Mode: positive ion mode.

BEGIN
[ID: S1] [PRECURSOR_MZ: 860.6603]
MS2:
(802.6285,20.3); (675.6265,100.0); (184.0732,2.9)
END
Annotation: Best ion formula, uncertain: C49H91NNaO9+. Another ion of the same compound would help confirm this. (p = 0.52). Observed at 7.8 min.

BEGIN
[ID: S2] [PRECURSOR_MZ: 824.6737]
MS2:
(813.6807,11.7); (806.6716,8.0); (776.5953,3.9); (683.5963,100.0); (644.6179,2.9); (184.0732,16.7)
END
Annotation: Best ion formula, uncertain: C49H92NO8+. What was isolated is the M+2 isotope of that ion. Observed at 7.9 min.

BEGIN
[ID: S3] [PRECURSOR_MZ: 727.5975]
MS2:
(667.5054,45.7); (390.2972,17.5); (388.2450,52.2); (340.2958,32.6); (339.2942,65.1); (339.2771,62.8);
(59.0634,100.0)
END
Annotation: Composition C45H79N2O5+; not identified further. Another ion of the same compound would help confirm this. Observed at 8.1 min.

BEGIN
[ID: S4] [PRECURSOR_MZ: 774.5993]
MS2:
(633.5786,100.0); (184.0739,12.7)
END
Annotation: Composition C43H85NO8P+; not identified further. A better scan would help confirm this. Observed at 8.1 min.

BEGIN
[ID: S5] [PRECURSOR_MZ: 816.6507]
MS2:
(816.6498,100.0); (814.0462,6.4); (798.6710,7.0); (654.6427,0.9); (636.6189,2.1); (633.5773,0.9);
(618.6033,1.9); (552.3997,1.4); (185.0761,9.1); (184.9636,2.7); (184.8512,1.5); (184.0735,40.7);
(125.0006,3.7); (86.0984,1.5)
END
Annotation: Best ion formula, uncertain: C46H91NO8P+. A better scan would help confirm this. (p = 0.55). Observed at 8.1 min.
Annotated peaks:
- m/z 125.0006 C2H6O4P+
- m/z 184.0735 C5H15NO4P+
- m/z 816.6498 C46H91NO8P+ (precursor)

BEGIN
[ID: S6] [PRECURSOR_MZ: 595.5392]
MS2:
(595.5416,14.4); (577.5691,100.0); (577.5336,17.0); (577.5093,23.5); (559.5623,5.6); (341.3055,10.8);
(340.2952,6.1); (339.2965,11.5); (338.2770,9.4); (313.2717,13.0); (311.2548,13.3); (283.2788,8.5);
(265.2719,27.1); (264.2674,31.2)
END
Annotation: Best ion formula, uncertain: C36H71N2O4+. Much of the strong signal is not assigned to this ion. Observed at 8.1 min.

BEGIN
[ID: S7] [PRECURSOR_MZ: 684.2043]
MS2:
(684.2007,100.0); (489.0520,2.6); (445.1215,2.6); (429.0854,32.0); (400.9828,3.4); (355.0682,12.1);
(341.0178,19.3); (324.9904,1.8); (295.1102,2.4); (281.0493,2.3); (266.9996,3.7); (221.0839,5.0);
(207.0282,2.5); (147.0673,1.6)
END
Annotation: Likely siloxane background ion. (p = 0.95). Observed at 8.2 min.

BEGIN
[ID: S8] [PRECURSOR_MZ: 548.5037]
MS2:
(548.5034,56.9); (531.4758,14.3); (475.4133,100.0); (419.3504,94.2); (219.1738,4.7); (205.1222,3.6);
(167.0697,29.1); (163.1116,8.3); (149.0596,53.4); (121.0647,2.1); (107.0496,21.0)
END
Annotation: Likely Irganox 1076, CCCCCCCCCCCCCCCCCCOC(=O)CCc1cc(C(C)(C)C)c(O)c(C(C)(C)C)c1 or a close isomer (C35H62O3, [M+NH4]+). Likely class: Fatty Acyls. (p = 0.77). Observed at 8.2 min.
Chance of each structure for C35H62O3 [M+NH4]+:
- Irganox 1076, CCCCCCCCCCCCCCCCCCOC(=O)CCc1cc(C(C)(C)C)c(O)c(C(C)(C)C)c1 (77%)
- octadecyl 3-(2,3-ditert-butyl-4-hydroxyphenyl)propanoate, CCCCCCCCCCCCCCCCCCOC(=O)CCc1ccc(O)c(C(C)(C)C)c1C(C)(C)C (3%)
- not listed (20%)
Annotated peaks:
- m/z 107.0496 C7H7O+
- m/z 149.0596 C9H9O2+
- m/z 163.1116 C11H15O+
- m/z 167.0697 C9H11O3+
- m/z 219.1738 C15H23O+
- m/z 419.3504 C27H47O3+ (loss of C8H19N)
- m/z 475.4133 C31H55O3+ (loss of C4H11N)
- m/z 531.4758 C35H63O3+ (loss of NH3)
- m/z 548.5034 C35H66NO3+ (precursor)

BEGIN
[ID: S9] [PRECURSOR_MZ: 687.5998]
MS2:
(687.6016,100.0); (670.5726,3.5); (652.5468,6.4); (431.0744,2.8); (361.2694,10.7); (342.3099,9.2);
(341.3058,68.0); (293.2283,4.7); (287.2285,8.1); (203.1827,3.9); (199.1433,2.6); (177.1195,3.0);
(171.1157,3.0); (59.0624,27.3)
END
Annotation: Best ion formula, uncertain: C43H79N2O4+. Another ion of the same compound would help confirm this. (p = 0.90). Observed at 8.2 min.
Annotated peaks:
- m/z 293.2283 C22H29+
- m/z 341.3058 C21H41O3+
- m/z 687.6016 C43H79N2O4+ (precursor)

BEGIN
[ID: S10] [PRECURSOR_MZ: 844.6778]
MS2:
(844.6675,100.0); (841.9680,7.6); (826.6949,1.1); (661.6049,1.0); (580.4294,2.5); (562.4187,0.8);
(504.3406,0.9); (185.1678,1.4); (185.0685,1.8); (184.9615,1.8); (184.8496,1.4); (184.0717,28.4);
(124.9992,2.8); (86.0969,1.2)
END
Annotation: Composition C48H95NO8P+; not identified further. A better scan would help confirm this. Observed at 8.6 min.

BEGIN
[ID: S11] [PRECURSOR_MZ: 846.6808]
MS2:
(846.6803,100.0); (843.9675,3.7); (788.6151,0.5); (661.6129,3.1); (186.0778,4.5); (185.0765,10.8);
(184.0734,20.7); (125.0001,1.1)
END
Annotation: [M+H]+ of PC 40:1, C48H94NO8P. What was isolated is the M+2 isotope of that ion. (p = 0.91). Observed at 8.6 min.

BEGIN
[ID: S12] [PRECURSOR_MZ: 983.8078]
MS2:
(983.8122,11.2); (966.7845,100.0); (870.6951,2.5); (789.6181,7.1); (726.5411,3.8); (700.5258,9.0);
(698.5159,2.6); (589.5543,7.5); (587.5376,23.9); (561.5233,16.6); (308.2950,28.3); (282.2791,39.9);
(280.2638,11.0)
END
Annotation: Best ion formula, uncertain: C57H112N2O8P+. Another ion of the same compound would help confirm this. (p = 0.58). Observed at 8.6 min.
Annotated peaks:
- m/z 280.2638 C18H34NO+
- m/z 282.2791 C18H36NO+
- m/z 308.2950 C20H38NO+
- m/z 700.5258 C39H75NO7P+
- m/z 966.7845 C57H109NO8P+ (loss of NH3)
- m/z 983.8122 C57H112N2O8P+ (precursor)

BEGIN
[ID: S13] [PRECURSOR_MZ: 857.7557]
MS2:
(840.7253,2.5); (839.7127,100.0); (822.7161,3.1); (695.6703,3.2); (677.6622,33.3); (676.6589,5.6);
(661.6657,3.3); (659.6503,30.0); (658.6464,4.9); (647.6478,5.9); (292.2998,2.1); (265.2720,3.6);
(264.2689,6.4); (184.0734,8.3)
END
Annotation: Best ion formula, uncertain: C50H101N2O8+. Another ion of the same compound would help confirm this. Observed at 8.8 min.

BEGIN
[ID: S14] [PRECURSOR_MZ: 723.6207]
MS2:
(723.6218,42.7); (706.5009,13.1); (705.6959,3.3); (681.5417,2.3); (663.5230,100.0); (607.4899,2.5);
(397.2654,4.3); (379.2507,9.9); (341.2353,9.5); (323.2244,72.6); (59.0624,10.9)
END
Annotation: Best ion formula, uncertain: C43H83N2O6+. Another ion of the same compound would help confirm this. Observed at 8.9 min.

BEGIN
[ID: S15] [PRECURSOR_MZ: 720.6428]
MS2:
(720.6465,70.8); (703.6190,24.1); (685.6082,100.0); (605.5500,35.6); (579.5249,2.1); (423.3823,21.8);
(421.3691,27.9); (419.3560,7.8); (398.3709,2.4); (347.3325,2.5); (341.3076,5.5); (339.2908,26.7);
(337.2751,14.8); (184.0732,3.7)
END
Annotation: Composition C45H86NO5+; not identified further. Likely class: Glycerolipids. (p = 0.99). Observed at 9.1 min.
Annotated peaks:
- m/z 337.2751 C21H37O3+
- m/z 339.2908 C21H39O3+
- m/z 421.3691 C27H49O3+
- m/z 423.3823 C27H51O3+
- m/z 605.5500 C39H73O4+ (loss of C6H13NO)
- m/z 720.6465 C45H86NO5+ (precursor)

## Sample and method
Organism: Mus musculus
Genotype: db/+ heterozygote
Method: QTOF positive mode
Material: sciatic nerve
Treatment: control diet
Strain: BKS (C57BLKS/J)
Time: 36 weeks of age
Project: Metabolomics Workbench ST000780 - GNPS - High fat diet and sciatic nerves functions
Repository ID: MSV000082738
